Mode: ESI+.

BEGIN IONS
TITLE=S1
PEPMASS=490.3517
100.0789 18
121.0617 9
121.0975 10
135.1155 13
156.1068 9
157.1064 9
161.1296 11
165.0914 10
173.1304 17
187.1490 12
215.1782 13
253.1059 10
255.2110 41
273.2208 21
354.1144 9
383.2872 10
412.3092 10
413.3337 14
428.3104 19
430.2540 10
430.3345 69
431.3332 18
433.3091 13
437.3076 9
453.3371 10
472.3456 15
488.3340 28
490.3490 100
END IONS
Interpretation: Tentative composition C29H48NO5+. Observed at 3.3 min.

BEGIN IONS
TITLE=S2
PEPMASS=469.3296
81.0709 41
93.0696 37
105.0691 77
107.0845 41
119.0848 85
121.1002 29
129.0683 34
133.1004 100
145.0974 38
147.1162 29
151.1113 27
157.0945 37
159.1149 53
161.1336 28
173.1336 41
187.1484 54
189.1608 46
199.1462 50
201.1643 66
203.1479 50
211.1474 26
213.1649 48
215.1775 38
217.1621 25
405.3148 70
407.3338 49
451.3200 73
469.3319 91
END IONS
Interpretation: Composition C30H45O4+; not identified further. Observed at 3.3 min.

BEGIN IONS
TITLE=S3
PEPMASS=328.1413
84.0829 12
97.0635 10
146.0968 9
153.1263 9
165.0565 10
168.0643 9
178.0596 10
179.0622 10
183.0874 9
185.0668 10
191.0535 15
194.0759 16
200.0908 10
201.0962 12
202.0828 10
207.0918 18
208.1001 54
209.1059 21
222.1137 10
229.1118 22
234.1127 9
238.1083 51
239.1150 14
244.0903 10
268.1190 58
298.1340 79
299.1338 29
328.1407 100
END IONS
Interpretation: Losses from the precursor: C2H4O2 to 268.1190. Observed at 3.4 min.

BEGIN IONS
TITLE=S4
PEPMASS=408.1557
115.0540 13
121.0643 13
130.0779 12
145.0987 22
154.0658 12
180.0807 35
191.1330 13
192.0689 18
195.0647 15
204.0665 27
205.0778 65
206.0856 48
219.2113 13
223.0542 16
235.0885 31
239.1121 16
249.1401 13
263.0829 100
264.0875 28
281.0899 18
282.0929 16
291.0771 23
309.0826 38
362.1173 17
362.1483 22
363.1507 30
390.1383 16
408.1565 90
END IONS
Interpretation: Losses from the precursor: CH2O2 to 362.1483. By mass alone: 121.0643 C8H9O+, 115.0540 C9H7+. Observed at 3.4 min.

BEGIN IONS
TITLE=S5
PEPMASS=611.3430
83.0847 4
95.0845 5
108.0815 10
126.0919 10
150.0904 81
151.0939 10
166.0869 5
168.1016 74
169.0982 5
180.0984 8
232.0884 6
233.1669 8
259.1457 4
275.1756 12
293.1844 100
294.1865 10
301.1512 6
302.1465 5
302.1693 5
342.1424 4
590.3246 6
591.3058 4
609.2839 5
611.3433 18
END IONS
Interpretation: Likely formula C33H46N4O7 ([M+H]+, ion C33H47N4O7+). A better scan would help confirm this. Observed at 3.2 min.
Fragment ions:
  m/z 83.0847 C6H11+
  m/z 95.0845 C7H11+
  m/z 126.0919 C7H12NO+
  m/z 150.0904 C9H12NO+
  m/z 168.1016 C9H14NO2+
  m/z 275.1756 C16H23N2O2+
  m/z 293.1844 C16H25N2O3+
  m/z 302.1693 C13H24N3O5+
  m/z 342.1424 C18H20N3O4+
  m/z 611.3433 C33H47N4O7+ precursor

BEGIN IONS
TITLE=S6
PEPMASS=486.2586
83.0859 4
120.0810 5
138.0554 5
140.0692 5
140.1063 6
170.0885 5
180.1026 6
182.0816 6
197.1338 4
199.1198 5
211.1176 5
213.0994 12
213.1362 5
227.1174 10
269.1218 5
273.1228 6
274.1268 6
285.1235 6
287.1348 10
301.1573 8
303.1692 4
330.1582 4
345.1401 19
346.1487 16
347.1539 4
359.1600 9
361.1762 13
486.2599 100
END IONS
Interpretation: By mass alone: 140.1063 C8H14NO+, 120.0810 C8H10N+, 83.0859 C6H11+. Observed at 3.2 min.

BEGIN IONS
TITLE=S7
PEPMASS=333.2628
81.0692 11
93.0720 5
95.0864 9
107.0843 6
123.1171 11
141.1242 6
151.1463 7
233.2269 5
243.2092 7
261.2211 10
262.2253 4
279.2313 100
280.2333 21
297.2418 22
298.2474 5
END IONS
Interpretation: Likely formula C18H36O5 ([M+H]+, ion C18H37O5+). Likely class: Fatty Acyls. A better scan would help confirm this. Observed at 3.2 min.
Fragment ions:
  m/z 81.0692 C6H9+
  m/z 107.0843 C8H11+
  m/z 123.1171 C9H15+
  m/z 243.2092 C18H27+ (loss of H10O5)
  m/z 261.2211 C18H29O+ (loss of H8O4)
  m/z 279.2313 C18H31O2+ (loss of 3 H2O)
  m/z 297.2418 C18H33O3+ (loss of 2 H2O)

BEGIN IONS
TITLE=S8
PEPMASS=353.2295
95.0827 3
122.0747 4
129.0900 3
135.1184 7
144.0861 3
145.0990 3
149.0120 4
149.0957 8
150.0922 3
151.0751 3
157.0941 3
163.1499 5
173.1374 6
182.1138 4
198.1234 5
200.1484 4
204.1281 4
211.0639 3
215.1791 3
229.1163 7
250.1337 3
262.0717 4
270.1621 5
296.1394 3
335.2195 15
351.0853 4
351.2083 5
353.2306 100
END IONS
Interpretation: By mass alone: 151.0751 C9H11O2+, 149.0957 C10H13O+. Observed at 3.4 min.

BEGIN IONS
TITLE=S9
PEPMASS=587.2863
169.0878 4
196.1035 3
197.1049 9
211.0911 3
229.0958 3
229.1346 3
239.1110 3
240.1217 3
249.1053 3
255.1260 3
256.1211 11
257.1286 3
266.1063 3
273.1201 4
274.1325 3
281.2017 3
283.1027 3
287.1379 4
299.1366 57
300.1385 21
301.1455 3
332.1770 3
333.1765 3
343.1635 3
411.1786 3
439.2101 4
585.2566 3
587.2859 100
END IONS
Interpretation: Tentative composition C33H39N4O6+. Observed at 3.5 min.

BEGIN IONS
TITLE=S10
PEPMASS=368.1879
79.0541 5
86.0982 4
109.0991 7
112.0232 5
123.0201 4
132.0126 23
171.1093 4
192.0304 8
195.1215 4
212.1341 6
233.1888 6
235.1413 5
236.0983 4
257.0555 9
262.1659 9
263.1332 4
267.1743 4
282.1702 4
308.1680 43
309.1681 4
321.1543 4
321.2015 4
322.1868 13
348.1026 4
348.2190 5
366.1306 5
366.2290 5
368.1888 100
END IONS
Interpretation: Tentative composition C19H30NO4S+. A better scan would help confirm this. Observed at 3.3 min.

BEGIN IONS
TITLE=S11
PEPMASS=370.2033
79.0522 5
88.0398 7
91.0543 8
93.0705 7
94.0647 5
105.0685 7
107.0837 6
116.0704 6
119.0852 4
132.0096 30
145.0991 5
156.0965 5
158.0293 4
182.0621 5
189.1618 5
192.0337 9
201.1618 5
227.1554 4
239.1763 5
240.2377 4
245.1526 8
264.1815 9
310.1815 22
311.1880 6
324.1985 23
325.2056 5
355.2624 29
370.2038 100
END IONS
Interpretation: Tentative composition C19H32NO4S+. A better scan would help confirm this. Observed at 3.5 min.

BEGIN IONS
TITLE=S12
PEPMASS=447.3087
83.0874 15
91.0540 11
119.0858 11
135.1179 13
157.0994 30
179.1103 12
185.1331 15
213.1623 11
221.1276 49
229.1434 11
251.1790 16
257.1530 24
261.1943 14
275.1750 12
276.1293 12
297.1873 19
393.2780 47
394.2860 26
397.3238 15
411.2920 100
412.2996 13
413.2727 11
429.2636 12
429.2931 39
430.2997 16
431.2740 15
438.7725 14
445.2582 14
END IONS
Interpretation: Composition C27H43O5+; not identified further. A better scan would help confirm this. Observed at 3.3 min.

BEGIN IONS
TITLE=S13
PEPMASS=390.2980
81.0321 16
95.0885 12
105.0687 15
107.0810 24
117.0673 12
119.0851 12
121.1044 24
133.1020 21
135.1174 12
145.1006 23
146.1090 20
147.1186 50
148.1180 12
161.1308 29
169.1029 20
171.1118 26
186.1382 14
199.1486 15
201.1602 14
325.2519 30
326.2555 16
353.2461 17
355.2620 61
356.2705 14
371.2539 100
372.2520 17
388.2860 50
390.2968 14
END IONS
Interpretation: Composition C24H40NO3+; not identified further. A better scan would help confirm this. Much of the strong signal is not assigned to this ion. Observed at 3.5 min.

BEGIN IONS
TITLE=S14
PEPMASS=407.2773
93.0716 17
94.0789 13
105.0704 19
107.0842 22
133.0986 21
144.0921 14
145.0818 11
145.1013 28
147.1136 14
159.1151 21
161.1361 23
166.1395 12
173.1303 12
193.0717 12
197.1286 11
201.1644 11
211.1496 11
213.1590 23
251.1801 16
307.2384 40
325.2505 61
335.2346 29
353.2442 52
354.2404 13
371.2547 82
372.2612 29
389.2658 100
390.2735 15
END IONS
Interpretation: Tentative composition C24H39O5+. Observed at 3.2 min.

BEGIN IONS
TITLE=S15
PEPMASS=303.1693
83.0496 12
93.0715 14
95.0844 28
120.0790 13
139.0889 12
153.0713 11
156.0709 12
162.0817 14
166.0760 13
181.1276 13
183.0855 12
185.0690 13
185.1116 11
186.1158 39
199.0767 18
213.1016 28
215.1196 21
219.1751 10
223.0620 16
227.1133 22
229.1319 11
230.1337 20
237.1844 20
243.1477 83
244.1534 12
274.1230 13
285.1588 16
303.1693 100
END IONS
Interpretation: Tentative composition C17H23N2O3+. Observed at 3.2 min.

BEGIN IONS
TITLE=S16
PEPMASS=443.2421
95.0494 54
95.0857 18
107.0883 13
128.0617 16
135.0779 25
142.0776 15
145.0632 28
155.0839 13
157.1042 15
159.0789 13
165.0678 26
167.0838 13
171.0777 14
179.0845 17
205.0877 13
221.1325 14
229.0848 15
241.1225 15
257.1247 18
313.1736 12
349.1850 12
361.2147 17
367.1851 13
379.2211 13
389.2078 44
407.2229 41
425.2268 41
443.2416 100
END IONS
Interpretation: Composition C26H35O6+; not identified further. Observed at 3.4 min.

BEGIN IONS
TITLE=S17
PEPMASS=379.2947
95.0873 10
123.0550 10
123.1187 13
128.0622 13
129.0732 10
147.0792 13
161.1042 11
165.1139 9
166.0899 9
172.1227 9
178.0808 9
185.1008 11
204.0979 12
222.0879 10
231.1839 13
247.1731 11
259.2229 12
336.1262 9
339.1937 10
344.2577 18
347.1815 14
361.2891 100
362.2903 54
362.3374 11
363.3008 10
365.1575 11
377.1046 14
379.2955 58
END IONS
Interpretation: Tentative composition C22H39N2O3+. Observed at 3.2 min.

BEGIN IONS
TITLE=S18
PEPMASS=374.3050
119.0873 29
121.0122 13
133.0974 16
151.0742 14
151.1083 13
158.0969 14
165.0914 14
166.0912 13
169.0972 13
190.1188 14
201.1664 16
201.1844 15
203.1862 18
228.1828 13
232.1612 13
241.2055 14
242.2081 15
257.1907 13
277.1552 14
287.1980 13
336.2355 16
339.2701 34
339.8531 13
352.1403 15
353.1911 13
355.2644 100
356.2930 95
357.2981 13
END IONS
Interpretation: Tentative composition C24H40NO2+. Much of the strong signal is not assigned to this ion. Observed at 3.4 min.

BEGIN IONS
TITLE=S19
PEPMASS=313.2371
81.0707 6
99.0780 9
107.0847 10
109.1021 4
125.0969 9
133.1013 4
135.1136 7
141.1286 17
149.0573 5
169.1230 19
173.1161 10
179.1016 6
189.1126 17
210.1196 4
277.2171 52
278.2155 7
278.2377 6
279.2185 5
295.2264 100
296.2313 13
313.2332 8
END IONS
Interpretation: Likely formula C18H32O4 ([M+H]+, ion C18H33O4+). Observed at 3.4 min.

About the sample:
Organism or sample type: Homo sapiens
Instrument: maXis
Sample metadata: extract: methanol-water (1:1); material: feces; method: reverse phase C18, ESI positive, maXis II; clinical group: healthy
Data set: twin study
Keywords: fecal, NAFLD, twins
